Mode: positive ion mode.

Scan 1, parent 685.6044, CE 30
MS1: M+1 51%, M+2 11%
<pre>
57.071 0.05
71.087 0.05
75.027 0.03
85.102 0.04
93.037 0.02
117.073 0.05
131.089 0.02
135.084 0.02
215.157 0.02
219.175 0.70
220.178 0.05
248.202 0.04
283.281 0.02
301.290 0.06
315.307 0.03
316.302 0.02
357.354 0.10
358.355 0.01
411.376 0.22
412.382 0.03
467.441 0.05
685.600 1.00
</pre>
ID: Low-mass fragments fit 85.102 C6H13+, 57.071 C4H9+. Eluted at 15.8 min.

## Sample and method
Source: Homo sapiens
Instrument: Agilent 6545 QTOF
Sample: extract: 80% methanol; genotype: KDM2B knockdown (shKDM2B); material: breast cancer cells; strain: MDA-MB-231; chromatography: Reversed phase; Agilent InfityLab Poroshell 120 SB-C18 (100 x 2.1mm, 2.7um)
Project: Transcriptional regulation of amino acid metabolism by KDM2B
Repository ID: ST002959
